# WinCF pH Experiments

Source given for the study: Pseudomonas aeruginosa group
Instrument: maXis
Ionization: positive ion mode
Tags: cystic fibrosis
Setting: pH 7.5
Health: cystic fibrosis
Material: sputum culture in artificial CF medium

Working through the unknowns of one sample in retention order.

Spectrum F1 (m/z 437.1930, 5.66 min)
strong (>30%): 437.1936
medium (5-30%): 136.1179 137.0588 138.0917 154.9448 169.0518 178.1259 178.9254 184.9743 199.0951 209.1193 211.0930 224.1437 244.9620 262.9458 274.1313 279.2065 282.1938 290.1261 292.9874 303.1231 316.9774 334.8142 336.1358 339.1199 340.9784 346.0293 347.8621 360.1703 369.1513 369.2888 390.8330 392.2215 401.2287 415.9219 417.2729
Tentative composition C24H30NaO6+. A better scan would help confirm this.

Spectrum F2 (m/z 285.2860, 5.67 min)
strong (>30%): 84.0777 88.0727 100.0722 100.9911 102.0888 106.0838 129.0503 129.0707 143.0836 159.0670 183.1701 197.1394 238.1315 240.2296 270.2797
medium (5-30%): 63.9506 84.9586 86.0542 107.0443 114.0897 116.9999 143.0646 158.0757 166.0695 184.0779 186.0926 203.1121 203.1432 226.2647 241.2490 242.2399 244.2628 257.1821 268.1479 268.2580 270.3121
Mass differences fit NH3 to 268.2580. No confident formula. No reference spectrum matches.

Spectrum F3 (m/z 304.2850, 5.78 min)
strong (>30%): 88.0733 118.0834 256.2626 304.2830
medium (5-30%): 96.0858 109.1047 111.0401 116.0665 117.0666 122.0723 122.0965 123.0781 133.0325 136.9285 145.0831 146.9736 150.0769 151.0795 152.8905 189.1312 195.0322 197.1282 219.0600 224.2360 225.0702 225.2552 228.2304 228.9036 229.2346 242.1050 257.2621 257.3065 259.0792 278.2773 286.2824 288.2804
Tentative composition C17H38NO3+. Some main peaks are unassigned, so the spectrum may be mixed.

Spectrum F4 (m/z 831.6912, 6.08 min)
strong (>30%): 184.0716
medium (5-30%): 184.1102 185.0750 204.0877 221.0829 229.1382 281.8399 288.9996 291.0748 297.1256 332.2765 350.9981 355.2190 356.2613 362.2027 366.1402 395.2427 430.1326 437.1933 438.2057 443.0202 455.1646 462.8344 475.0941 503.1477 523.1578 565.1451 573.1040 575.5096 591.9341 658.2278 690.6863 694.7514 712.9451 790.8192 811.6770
Tentative composition C47H96N2O7P+. A better scan would help confirm this.

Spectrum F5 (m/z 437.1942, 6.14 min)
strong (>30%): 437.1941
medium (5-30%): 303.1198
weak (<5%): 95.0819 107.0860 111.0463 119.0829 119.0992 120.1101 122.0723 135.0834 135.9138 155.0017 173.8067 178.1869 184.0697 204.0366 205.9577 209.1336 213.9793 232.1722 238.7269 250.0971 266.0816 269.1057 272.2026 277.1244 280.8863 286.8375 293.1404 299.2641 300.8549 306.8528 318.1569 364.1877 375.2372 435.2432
Tentative composition C24H30NaO6+.

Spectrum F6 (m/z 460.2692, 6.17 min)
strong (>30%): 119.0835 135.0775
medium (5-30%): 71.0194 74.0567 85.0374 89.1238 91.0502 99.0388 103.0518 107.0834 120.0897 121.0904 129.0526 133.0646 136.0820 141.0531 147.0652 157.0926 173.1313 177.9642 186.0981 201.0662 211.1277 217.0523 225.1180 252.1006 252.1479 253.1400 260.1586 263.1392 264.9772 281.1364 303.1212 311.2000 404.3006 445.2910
Tentative composition C26H38NO6+. A better scan would help confirm this. Some main peaks are unassigned, so the spectrum may be mixed.

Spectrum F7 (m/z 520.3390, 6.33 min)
strong (>30%): 184.0729
medium (5-30%): 80.9485 104.0990 105.1095 109.0984 110.0973 [C7H12N+] 111.0966 120.9504 131.0793 131.1590 147.1134 152.0559 179.1408 185.0788 185.9868 258.1393 259.0119 263.1198 264.2729 265.1745 272.2781 279.0470 279.1529 281.1729 [C16H25O4+] 292.1577 300.1624 311.1648 337.2154 [C16H34O5P+ (C10H17NO2 lost)] 337.2738 [C21H37O3+ (C5H14NO4P lost)] 339.2859 349.2389 353.1279 360.2193 363.0241 380.1512 400.1821
C26H51NO7P+; most likely C26H50NO7P as [M+H]+. No structure assigned. Confidence 0.82.

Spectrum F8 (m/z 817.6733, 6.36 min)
strong (>30%): 184.0727
medium (5-30%): 124.9998 [C2H6O4P+] 164.9265 185.0727 185.9625 186.0754 195.0961 267.1269 278.2740 302.8963 337.2849 347.1693 355.2005 367.1338 375.1527 379.0514 380.2327 [C21H35NO3P+] 382.1383 395.2745 427.1743 427.8314 473.2373 481.1358 489.1304 516.2972 523.2081 545.0238 548.2119 552.5816 568.1091 590.2188 628.0244 629.5447 638.6044 [C40H80NO4+ (C6H14NO3P lost)] 656.2101 721.4096
A weak lead: PC O-38:2, C46H90NO7P, [M+NH4]+. A better scan would help confirm this. Confidence 0.68.

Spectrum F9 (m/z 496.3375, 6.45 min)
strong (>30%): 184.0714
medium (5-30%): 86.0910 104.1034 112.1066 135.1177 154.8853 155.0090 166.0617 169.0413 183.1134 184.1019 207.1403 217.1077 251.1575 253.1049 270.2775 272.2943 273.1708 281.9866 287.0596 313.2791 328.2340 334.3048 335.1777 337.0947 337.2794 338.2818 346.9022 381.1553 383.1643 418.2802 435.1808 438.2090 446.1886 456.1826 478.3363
Tentative composition C24H51NO7P+.

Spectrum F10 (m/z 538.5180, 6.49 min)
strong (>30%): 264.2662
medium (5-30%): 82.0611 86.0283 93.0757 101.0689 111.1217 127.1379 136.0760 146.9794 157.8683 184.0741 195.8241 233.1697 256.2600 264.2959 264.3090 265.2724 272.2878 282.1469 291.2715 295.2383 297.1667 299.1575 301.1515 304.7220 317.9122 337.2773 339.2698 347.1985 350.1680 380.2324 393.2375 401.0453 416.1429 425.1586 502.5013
Tentative composition C34H68NO3+. Some main peaks are unassigned, so the spectrum may be mixed.

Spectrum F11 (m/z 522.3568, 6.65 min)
strong (>30%): 184.0732 339.2886 [C21H39O3+ (C5H14NO4P lost)]
medium (5-30%): 86.0985 95.0791 97.1077 98.9790 100.8593 111.1134 119.0625 121.1004 [C9H13+] 124.9988 [C2H6O4P+] 167.0651 167.9784 173.0178 185.0739 199.1485 [C15H19+] 211.1740 227.1987 247.2417 [C18H31+] 252.2617 258.1204 264.1044 264.2682 [C18H34N+] 267.1497 307.2293 311.9932 320.1530 333.3575 340.2874 344.0025 359.2319 [C19H36O4P+ (C7H17NO3 lost)] 383.2506 388.2635 425.4010 461.2582 500.1342
Tentative composition C26H53NO7P+. Confidence 0.81.

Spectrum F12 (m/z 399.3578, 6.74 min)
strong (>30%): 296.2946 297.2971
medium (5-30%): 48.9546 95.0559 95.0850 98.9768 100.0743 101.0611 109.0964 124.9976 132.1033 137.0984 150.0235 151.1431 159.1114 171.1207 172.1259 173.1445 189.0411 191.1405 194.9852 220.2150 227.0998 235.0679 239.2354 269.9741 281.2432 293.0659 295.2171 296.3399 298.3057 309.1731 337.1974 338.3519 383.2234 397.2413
C23H47N2O3+; most likely C23H46N2O3 as [M+H]+. No structure assigned.

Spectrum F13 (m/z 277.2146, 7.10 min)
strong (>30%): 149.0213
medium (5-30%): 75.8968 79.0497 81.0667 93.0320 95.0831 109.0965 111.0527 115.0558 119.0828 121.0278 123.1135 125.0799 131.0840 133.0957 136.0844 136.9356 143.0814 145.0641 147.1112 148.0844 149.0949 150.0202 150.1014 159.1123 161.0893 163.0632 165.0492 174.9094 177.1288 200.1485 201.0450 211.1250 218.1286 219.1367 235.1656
Tentative composition C18H29O2+. A better scan would help confirm this. Some main peaks are unassigned, so the spectrum may be mixed.

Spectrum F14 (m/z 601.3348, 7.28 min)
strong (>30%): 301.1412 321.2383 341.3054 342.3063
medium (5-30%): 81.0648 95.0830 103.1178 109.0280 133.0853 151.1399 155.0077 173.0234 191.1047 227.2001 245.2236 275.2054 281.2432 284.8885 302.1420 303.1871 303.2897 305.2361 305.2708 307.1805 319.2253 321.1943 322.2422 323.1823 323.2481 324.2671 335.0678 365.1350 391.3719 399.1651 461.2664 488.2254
A weak lead: LPI 18:0, C27H53O12P, [M+H]+.

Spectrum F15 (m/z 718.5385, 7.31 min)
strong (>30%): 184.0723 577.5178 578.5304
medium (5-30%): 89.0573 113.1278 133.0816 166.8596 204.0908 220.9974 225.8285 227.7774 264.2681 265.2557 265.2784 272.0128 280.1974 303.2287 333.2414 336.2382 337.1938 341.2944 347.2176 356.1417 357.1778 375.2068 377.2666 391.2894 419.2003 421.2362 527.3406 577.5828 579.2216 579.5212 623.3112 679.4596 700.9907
Tentative composition C39H77NO8P+.

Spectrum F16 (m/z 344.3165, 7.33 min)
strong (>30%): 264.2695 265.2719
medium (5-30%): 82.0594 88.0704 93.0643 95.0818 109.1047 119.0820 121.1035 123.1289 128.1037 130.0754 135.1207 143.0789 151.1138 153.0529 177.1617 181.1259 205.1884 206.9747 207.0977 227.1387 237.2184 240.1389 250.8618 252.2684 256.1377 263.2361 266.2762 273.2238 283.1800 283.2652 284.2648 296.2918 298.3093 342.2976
Ion formula C20H42NO3+; adduct and structure open. Some main peaks are unassigned, so the spectrum may be mixed.
